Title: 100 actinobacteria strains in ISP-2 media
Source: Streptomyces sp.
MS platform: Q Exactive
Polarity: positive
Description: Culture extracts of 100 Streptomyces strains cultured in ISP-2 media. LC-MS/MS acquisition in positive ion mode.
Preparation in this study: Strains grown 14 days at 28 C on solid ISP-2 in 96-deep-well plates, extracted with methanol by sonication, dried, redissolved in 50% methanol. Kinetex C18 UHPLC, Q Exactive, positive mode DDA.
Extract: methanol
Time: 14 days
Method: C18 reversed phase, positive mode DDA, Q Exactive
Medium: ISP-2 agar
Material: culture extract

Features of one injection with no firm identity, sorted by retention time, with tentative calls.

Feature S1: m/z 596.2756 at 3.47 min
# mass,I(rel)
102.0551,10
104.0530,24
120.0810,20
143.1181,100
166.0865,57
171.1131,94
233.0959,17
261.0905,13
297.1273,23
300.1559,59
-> Ion C27H42N5O8S+, likely [M+H]+ of C27H41N5O8S; structure open.
Peaks: 102.0551 C4H8NO2+; 104.0530 C4H10NS+; 120.0810 C8H10N+; 143.1181 C7H15N2O+; 166.0865 C9H12NO2+; 171.1131 C8H15N2O2+; 300.1559 C13H22N3O5+
Possible structures for C27H41N5O8S [M+H]+ (probability): CSCCC(NC(=O)C(Cc1ccccc1)NC(=O)C(CCC(=O)O)NC(=O)C(CCCCN)NC(C)=O)C(=O)O (in silico) (8%); CSCCC(NC(=O)C(CCC(=O)O)NC(=O)C(Cc1ccccc1)NC(=O)C(NC(=O)C(C)N)C(C)C)C(=O)O (in silico) (3%); something else (89%)

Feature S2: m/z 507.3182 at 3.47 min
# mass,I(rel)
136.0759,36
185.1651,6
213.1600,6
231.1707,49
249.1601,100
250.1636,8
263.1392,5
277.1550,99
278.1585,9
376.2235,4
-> Low-mass fragments fit 136.0759 C8H10NO+. Commonly read as 136.0759 (tyrosine immonium), though other structures fit. Formula candidates: C26H43N4O6+ (score 0.48, explains 97%). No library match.

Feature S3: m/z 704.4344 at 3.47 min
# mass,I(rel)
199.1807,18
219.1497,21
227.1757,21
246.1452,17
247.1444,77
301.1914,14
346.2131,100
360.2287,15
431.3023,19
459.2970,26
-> Tentative composition C35H58N7O8+.
Peaks: 199.1807 C11H23N2O+; 219.1497 C13H19N2O+; 227.1757 C12H23N2O2+; 246.1452 C10H20N3O4+; 247.1444 C14H19N2O2+; 301.1914 C18H25N2O2+; 346.2131 C19H28N3O3+; 360.2287 C20H30N3O3+

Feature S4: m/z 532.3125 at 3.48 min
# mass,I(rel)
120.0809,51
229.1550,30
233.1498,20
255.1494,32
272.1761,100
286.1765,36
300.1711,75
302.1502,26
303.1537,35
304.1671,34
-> Tentatively CC(C)CC(N)C(=O)NC(Cc1c[nH]c2ccccc12)C(=O)NC(C(=O)NC(CC(C)C)C(=O)O)C(C)O or a related isomer (C27H41N5O6, [M+H]+).
Peaks: 120.0809 C8H10N+; 229.1550 C11H21N2O3+; 233.1498 C10H21N2O4+; 255.1494 C16H19N2O+; 272.1761 C16H22N3O+; 286.1765 C13H24N3O4+; 300.1711 C17H22N3O2+; 302.1502 C16H20N3O3+; 303.1537 C11H21N5O5+•; 304.1671 C18H24O4+•

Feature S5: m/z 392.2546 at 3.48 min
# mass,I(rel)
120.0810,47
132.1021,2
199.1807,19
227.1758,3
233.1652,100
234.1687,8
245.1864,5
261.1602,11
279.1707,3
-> Tentatively Phe-Leu-Leu, CC(C)CC(NC(=O)C(CC(C)C)NC(=O)C(N)Cc1ccccc1)C(=O)O or a related isomer (C21H33N3O4, [M+H]+).
Peaks: 120.0810 C8H10N+; 199.1807 C11H23N2O+; 233.1652 C14H21N2O+; 245.1864 C12H25N2O3+; 261.1602 C15H21N2O2+
Possible structures for C21H33N3O4 [M+H]+ (probability): Phe-Leu-Leu, CC(C)CC(NC(=O)C(CC(C)C)NC(=O)C(N)Cc1ccccc1)C(=O)O (34%); Phe-Leu-Ile, CCC(C)C(NC(=O)C(CC(C)C)NC(=O)C(N)Cc1ccccc1)C(=O)O (14%); Phe-Ile-Leu, CCC(C)C(NC(=O)C(N)Cc1ccccc1)C(=O)NC(CC(C)C)C(=O)O (8%); Phe-Ile-Ile, CCC(C)C(NC(=O)C(NC(=O)C(N)Cc1ccccc1)C(C)CC)C(=O)O (5%); something else (39%)

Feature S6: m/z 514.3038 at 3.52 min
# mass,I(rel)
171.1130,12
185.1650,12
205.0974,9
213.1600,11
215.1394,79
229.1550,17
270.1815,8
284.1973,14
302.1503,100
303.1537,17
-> Tentative composition C27H40N5O5+. This ion alone may not settle the call.
Peaks: 171.1130 C8H15N2O2+; 185.1650 C10H21N2O+; 205.0974 C11H13N2O2+; 213.1600 C11H21N2O2+; 215.1394 C10H19N2O3+; 229.1550 C11H21N2O3+; 270.1815 C13H24N3O3+; 284.1973 C14H26N3O3+; 302.1503 C16H20N3O3+

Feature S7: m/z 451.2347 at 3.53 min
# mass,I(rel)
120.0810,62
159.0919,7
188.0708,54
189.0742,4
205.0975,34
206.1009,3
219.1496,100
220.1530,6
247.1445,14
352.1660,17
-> Tentatively CC(C)C(N)C(=O)NC(Cc1ccccc1)C(=O)NC(Cc1c[nH]c2ccccc12)C(=O)O or a related isomer (C25H30N4O4, [M+H]+).
Peaks: 120.0810 C8H10N+; 159.0919 C10H11N2+; 188.0708 C11H10NO2+; 205.0975 C11H13N2O2+; 219.1496 C13H19N2O+; 247.1445 C14H19N2O2+; 352.1660 C20H22N3O3+ (loss of C5H9NO)
Possible structures for C25H30N4O4 [M+H]+ (probability): CC(C)C(N)C(=O)NC(Cc1ccccc1)C(=O)NC(Cc1c[nH]c2ccccc12)C(=O)O (64%); CC(C)C(NC(=O)C(N)Cc1ccccc1)C(=O)NC(Cc1c[nH]c2ccccc12)C(=O)O (13%); something else (23%)

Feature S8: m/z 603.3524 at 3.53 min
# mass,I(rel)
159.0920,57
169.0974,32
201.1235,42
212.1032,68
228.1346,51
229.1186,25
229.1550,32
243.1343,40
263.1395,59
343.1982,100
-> Tentative composition C30H47N6O7+. This ion alone may not settle the call.
Peaks: 159.0920 C10H11N2+; 169.0974 C8H13N2O2+; 201.1235 C9H17N2O3+; 212.1032 C9H14N3O3+; 228.1346 C10H18N3O3+; 229.1186 C10H17N2O4+; 229.1550 C11H21N2O3+; 243.1343 C11H19N2O4+; 263.1395 C14H19N2O3+; 343.1982 C15H27N4O5+

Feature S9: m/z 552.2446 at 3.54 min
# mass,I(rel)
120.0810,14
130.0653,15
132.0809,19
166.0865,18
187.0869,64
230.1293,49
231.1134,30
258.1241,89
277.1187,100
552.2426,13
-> Low-mass fragments fit 166.0865 C9H12NO2+, 132.0809 C9H10N+, 130.0653 C9H8N+, 120.0810 C8H10N+. Formula: undetermined. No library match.

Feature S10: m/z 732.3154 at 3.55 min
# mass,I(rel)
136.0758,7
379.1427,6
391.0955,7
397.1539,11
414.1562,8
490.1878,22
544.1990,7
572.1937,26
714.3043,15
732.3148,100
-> Losses from the precursor: H2O to 714.3043. Low-mass fragments fit 136.0758 C8H10NO+. Commonly read as 136.0758 (tyrosine immonium), though other structures fit. Formula: undetermined. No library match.

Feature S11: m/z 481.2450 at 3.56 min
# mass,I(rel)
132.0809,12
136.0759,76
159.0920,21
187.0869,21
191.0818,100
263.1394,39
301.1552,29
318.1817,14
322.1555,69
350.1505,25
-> Tentatively CC(C)CC(NC(=O)C(Cc1c[nH]c2ccccc12)NC(=O)C(N)Cc1ccc(O)cc1)C(=O)O or a related isomer (C26H32N4O5, [M+H]+).
Peaks: 132.0809 C9H10N+; 136.0759 C8H10NO+; 159.0920 C10H11N2+; 187.0869 C11H11N2O+; 191.0818 C10H11N2O2+; 263.1394 C14H19N2O3+; 301.1552 C17H21N2O3+; 318.1817 C17H24N3O3+; 322.1555 C19H20N3O2+; 350.1505 C20H20N3O3+
Possible structures for C26H32N4O5 [M+H]+ (probability): CC(C)CC(NC(=O)C(Cc1c[nH]c2ccccc12)NC(=O)C(N)Cc1ccc(O)cc1)C(=O)O (10%); something else (90%)

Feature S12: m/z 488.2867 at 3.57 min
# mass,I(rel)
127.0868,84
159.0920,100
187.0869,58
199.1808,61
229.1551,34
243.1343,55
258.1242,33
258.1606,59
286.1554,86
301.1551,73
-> Ion C25H38N5O5+, likely [M+H]+ of C25H37N5O5; structure open.
Peaks: 127.0868 C6H11N2O+; 159.0920 C10H11N2+; 187.0869 C11H11N2O+; 199.1808 C11H23N2O+; 229.1551 C11H21N2O3+; 243.1343 C11H19N2O4+; 258.1242 C14H16N3O2+; 258.1606 C15H20N3O+; 286.1554 C16H20N3O2+; 301.1551 C17H21N2O3+

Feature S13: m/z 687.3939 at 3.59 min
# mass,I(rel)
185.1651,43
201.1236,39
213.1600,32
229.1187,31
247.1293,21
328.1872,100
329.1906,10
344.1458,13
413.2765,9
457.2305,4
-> Tentative composition C31H55N6O11+.
Peaks: 185.1651 C10H21N2O+; 201.1236 C9H17N2O3+; 213.1600 C11H21N2O2+; 229.1187 C10H17N2O4+; 247.1293 C10H19N2O5+; 328.1872 C15H26N3O5+; 344.1458 C14H22N3O7+; 413.2765 C20H37N4O5+; 457.2305 C20H33N4O8+

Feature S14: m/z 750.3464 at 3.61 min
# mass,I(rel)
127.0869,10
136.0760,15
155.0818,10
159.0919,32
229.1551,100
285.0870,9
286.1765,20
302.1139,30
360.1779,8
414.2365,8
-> Tentative composition C37H48N7O10+.
Peaks: 127.0869 C6H11N2O+; 136.0760 C8H10NO+; 155.0818 C7H11N2O2+; 159.0919 C10H11N2+; 229.1551 C11H21N2O3+; 285.0870 C15H13N2O4+; 286.1765 C13H24N3O4+; 302.1139 C15H16N3O4+

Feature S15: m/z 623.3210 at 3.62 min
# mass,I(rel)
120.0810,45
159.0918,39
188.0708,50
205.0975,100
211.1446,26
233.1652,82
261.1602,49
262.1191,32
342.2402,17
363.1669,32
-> Low-mass fragments fit 159.0918 C10H11N2+, 120.0810 C8H10N+. Commonly read as 159.0918 (tryptophan immonium), 120.0810 (phenylalanine immonium), though other structures fit. Formula: undetermined. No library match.

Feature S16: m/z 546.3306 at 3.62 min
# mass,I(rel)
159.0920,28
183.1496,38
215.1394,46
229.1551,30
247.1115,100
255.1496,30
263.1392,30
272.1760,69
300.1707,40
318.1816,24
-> Low-mass fragments fit 159.0920 C10H11N2+. Commonly read as 159.0920 (tryptophan immonium), though other structures fit. Formula: undetermined. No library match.

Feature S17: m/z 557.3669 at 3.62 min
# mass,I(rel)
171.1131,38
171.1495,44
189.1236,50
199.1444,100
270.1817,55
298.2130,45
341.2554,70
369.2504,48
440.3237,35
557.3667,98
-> Ion C26H49N6O7+, likely [M+H]+ of C26H48N6O7; structure open.
Peaks: 171.1131 C8H15N2O2+; 171.1495 C9H19N2O+; 189.1236 C8H17N2O3+; 199.1444 C10H19N2O2+; 270.1817 C13H24N3O3+; 298.2130 C15H28N3O3+; 341.2554 C17H33N4O3+; 369.2504 C18H33N4O4+; 440.3237 C22H42N5O4+; 557.3667 precursor

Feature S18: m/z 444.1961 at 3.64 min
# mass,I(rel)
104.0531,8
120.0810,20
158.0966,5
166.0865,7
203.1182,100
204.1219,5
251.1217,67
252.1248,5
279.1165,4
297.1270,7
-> Likely Phe-Met-Phe, CSCCC(NC(=O)C(N)Cc1ccccc1)C(=O)NC(Cc1ccccc1)C(=O)O or a close isomer (C23H29N3O4S, [M+H]+).
Peaks: 104.0531 C4H10NS+; 120.0810 C8H10N+; 158.0966 C11H12N+; 166.0865 C9H12NO2+; 203.1182 C12H15N2O+; 251.1217 C13H19N2OS+
Possible structures for C23H29N3O4S [M+H]+ (probability): Phe-Met-Phe, CSCCC(NC(=O)C(N)Cc1ccccc1)C(=O)NC(Cc1ccccc1)C(=O)O (82%); something else (18%)

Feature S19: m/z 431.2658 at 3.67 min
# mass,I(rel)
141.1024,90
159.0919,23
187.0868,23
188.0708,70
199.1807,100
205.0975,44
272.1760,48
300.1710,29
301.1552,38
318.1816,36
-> Tentatively CC(C)CC(N)C(=O)NC(CC(C)C)C(=O)NC(Cc1c[nH]c2ccccc12)C(=O)O or a related isomer (C23H34N4O4, [M+H]+).
Peaks: 141.1024 C7H13N2O+; 159.0919 C10H11N2+; 187.0868 C11H11N2O+; 188.0708 C11H10NO2+; 199.1807 C11H23N2O+; 205.0975 C11H13N2O2+; 272.1760 C16H22N3O+; 300.1710 C17H22N3O2+; 301.1552 C17H21N2O3+; 318.1816 C17H24N3O3+

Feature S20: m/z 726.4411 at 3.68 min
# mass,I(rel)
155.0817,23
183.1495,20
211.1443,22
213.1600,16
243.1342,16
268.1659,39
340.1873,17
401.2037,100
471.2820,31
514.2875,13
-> Low-mass fragments fit 155.0817 C7H11N2O2+. Formula: undetermined. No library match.

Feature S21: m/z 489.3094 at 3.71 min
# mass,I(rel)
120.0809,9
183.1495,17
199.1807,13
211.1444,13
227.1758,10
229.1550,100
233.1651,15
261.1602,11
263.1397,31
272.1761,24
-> Low-mass fragments fit 120.0809 C8H10N+. Formula: undetermined. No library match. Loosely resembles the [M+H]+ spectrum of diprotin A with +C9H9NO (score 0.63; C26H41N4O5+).

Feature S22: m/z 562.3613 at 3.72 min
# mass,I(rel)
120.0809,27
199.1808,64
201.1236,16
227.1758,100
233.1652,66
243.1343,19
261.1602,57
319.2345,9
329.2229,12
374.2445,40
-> Tentative composition C29H48N5O6+.
Peaks: 120.0809 C8H10N+; 199.1808 C11H23N2O+; 201.1236 C9H17N2O3+; 227.1758 C12H23N2O2+; 233.1652 C14H21N2O+; 243.1343 C11H19N2O4+; 261.1602 C15H21N2O2+; 319.2345 C14H31N4O4+; 329.2229 C20H29N2O2+; 374.2445 C21H32N3O3+

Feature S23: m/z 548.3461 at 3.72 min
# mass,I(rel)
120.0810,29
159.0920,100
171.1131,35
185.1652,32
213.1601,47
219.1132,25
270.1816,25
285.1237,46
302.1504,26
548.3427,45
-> Low-mass fragments fit 171.1131 C8H15N2O2+, 159.0920 C10H11N2+, 120.0810 C8H10N+. Commonly read as 159.0920 (tryptophan immonium), 120.0810 (phenylalanine immonium), though other structures fit. Formula: undetermined. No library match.

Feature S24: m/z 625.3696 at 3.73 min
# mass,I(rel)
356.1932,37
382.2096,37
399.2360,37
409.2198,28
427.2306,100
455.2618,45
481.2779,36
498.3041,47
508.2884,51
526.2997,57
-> Formula: undetermined. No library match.

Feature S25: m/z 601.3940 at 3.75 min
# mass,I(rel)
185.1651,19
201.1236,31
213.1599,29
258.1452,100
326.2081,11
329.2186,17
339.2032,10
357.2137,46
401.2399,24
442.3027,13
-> Formula: undetermined. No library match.

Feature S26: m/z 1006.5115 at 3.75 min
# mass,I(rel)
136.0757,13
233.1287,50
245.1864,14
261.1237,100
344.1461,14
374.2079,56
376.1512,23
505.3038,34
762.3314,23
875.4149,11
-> Low-mass fragments fit 136.0757 C8H10NO+. Formula: undetermined. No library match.

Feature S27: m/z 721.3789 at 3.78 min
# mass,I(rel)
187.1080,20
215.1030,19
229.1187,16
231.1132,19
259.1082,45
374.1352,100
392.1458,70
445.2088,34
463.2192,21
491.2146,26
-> Formula: undetermined. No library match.

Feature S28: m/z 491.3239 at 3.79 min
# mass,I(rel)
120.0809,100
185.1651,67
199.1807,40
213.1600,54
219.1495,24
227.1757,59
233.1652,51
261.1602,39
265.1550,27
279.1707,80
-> Tentatively CC(C)CC(N)C(=O)NC(CC(C)C)C(=O)NC(C(=O)NC(Cc1ccccc1)C(=O)O)C(C)C or a related isomer (C26H42N4O5, [M+H]+). Class: Polypeptides.
Peaks: 120.0809 C8H10N+; 185.1651 C10H21N2O+; 199.1807 C11H23N2O+; 213.1600 C11H21N2O2+; 219.1495 C13H19N2O+; 227.1757 C12H23N2O2+; 233.1652 C14H21N2O+; 261.1602 C15H21N2O2+; 265.1550 C14H21N2O3+; 279.1707 C15H23N2O3+

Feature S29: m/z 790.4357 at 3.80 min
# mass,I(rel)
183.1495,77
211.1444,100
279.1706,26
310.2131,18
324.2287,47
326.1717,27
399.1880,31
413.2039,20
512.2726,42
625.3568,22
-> Formula: undetermined. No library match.

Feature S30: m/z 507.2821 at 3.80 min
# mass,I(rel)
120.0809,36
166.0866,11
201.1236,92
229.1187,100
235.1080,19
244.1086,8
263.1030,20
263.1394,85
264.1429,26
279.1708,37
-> Ion C25H39N4O7+, likely [M+H]+ of C25H38N4O7; structure open.
Peaks: 120.0809 C8H10N+; 166.0866 C9H12NO2+; 201.1236 C9H17N2O3+; 229.1187 C10H17N2O4+; 235.1080 C12H15N2O3+; 244.1086 C13H14N3O2+; 263.1030 C13H15N2O4+; 263.1394 C14H19N2O3+; 279.1708 C15H23N2O3+
